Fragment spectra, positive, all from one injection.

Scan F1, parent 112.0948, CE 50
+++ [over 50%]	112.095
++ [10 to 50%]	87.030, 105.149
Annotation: Tentative composition C6H11N2+. What was isolated is the M+1 isotope of that ion. tR 0.4 min.

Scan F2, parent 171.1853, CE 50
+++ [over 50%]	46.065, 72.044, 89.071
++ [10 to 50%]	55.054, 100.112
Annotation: Ion C10H23N2+, likely [M+H]+ of C10H22N2; structure open. The spectrum may be mixed. tR 0.4 min.
Peak formulas, by exact mass: 46.065 C2H8N+; 55.054 C4H7+; 100.112 C6H14N+ loss of C4H9N

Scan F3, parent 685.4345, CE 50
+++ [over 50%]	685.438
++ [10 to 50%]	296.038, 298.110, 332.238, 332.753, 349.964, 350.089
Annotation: Composition C42H63NaO4P+; not identified further. Another ion of the same compound would help confirm this. tR 0.7 min.

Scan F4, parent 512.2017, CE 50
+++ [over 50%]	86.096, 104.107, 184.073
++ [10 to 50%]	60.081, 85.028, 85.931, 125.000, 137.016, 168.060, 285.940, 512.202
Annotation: No confident match or formula. The spectrum may be mixed. tR 0.9 min.

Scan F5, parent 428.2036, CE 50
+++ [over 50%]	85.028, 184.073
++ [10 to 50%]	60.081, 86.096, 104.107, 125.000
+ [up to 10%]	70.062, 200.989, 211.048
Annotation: Likely the lipid LPC 9:1;O2 (C17H34NO9P, [M+H]+). tR 1.0 min.
Peak formulas, by exact mass: 60.081 C3H10N+; 85.028 C4H5O2+; 86.096 C5H12N+; 104.107 C5H14NO+; 125.000 C2H6O4P+; 184.073 C5H15NO4P+

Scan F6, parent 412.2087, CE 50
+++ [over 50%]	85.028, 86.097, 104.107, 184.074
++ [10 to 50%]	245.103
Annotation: Ion C17H35NO8P+, likely [M+H]+ of C17H34NO8P; structure open. tR 1.0 min.
Peak formulas, by exact mass: 85.028 C4H5O2+; 86.097 C5H12N+; 104.107 C5H14NO+

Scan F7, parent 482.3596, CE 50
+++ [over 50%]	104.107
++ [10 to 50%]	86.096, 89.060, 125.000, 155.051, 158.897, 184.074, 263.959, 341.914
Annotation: Ion C24H53NO6P+, likely [M+H]+ of C24H52NO6P; structure open. Likely class: Glycerophospholipids. The spectrum may be mixed. tR 1.0 min.
Peak formulas, by exact mass: 86.096 C5H12N+; 104.107 C5H14NO+; 125.000 C2H6O4P+; 184.074 C5H15NO4P+

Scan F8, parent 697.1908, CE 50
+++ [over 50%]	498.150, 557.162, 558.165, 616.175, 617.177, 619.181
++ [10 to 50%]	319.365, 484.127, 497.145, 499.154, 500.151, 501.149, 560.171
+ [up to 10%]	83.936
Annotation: Tentative formulas, best first: C36H35ClN2NaO9+ (93% of fragment height). The spectrum may be mixed. tR 1.5 min.

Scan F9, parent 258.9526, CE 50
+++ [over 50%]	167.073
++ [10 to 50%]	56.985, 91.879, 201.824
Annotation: Likely inorganic or metal-containing ion. tR 2.7 min.

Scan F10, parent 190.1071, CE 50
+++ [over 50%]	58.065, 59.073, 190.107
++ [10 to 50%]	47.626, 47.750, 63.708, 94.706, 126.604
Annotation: Composition C8H16NO4+; not identified further. tR 2.9 min.

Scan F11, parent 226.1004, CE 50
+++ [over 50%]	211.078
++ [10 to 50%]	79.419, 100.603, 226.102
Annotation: Ion C10H16N3OS+, likely [M+H]+ of C10H15N3OS; structure open. This scan alone may not settle the call. tR 3.0 min.
Peak formulas, by exact mass: 211.078 C9H13N3OS+•; 226.102 C10H16N3OS+ precursor

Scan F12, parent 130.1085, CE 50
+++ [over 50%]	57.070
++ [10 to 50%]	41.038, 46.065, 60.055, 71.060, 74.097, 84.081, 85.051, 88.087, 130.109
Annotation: Ion C4H12N5+, likely [M+H]+ of C4H11N5; structure open. The spectrum may be mixed. tR 3.2 min.

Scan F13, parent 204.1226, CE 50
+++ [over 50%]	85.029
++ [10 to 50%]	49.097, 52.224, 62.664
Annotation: Composition C9H18NO4+; not identified further. This scan alone may not settle the call. Much of the strong signal is not assigned to this ion. tR 3.7 min.

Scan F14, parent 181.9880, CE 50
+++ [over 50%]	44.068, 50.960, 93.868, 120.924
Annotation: Likely inorganic or metal-containing ion. tR 3.8 min.

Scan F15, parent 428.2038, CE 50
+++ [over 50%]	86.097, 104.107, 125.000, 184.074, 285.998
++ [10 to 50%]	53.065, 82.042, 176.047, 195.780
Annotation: Likely the lipid LPC 9:1;O2 (C17H34NO9P, [M+H]+). tR 4.4 min.
Peak formulas, by exact mass: 86.097 C5H12N+; 104.107 C5H14NO+; 125.000 C2H6O4P+; 176.047 C6H11NO3P+; 184.074 C5H15NO4P+

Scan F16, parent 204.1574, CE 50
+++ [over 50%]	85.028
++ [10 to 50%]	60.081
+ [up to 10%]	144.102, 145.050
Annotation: Unassigned. The spectrum may be mixed. tR 5.1 min.

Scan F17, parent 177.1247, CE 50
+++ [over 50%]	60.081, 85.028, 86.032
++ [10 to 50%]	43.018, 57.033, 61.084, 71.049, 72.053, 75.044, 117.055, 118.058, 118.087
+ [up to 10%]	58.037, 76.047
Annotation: Not annotated. The spectrum may be mixed. tR 5.8 min.

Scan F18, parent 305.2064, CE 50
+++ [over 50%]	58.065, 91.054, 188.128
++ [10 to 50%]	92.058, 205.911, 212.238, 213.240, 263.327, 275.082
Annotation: Tentative composition C14H29N2O5+. tR 6.1 min.
Peak formulas, by exact mass: 58.065 C3H8N+; 91.054 C7H7+; 188.128 C9H18NO3+

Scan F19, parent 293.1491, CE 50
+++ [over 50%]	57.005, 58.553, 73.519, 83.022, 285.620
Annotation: Tentative composition C15H21N2O4+. This scan alone may not settle the call. Much of the strong signal is not assigned to this ion. tR 6.7 min.

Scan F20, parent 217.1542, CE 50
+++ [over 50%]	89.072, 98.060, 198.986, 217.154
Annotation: Tentative composition C10H21N2O3+. tR 6.7 min.

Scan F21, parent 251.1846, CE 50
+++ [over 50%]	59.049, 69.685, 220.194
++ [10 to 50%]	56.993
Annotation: Tentative composition C12H27O5+. This scan alone may not settle the call. Much of the strong signal is not assigned to this ion. tR 6.8 min.

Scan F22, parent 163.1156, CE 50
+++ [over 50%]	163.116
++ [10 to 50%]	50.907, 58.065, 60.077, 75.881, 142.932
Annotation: Tentative composition C7H16NO3+. What was isolated is the M+1 isotope of that ion. The spectrum may be mixed. tR 7.0 min.

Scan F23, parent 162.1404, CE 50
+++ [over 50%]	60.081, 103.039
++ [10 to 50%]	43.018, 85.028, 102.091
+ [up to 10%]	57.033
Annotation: No confident match or formula. The spectrum may be mixed. tR 7.5 min.

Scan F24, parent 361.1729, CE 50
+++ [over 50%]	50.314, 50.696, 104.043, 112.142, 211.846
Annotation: Composition C14H30KN2O6+; not identified further. Another ion of the same compound would help confirm this. Much of the strong signal is not assigned to this ion. tR 7.5 min.

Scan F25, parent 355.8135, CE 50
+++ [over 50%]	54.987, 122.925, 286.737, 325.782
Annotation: Likely inorganic or metal-containing ion. tR 7.7 min.

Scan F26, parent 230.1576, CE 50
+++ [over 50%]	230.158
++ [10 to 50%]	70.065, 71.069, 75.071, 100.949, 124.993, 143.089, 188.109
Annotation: Composition C11H21N2O3+; not identified further. What was isolated is the M+1 isotope of that ion. The spectrum may be mixed. tR 8.0 min.

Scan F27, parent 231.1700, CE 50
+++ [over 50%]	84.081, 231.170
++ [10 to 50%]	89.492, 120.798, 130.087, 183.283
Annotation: Composition C11H23N2O3+; not identified further. Another ion of the same compound would help confirm this. The spectrum may be mixed. tR 8.1 min.
Peak formulas, by exact mass: 84.081 C5H10N+; 130.087 C6H12NO2+; 231.170 C11H23N2O3+ precursor

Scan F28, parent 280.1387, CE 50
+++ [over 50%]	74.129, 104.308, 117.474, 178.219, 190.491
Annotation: Tentative composition C11H22NO7+. Another ion of the same compound would help confirm this. Much of the strong signal is not assigned to this ion. tR 8.3 min.

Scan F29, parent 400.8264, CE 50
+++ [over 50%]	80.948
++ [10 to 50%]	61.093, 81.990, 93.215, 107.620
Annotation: Likely inorganic or metal-containing ion. This scan alone may not settle the call. tR 8.5 min.

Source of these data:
Source: Homo sapiens (uninfected)
MS platform: Thermo Orbitrap Exploris 240
Health: uninfected
Treatment: vehicle (DMSO)
Time: 8 h
Material: red blood cells
This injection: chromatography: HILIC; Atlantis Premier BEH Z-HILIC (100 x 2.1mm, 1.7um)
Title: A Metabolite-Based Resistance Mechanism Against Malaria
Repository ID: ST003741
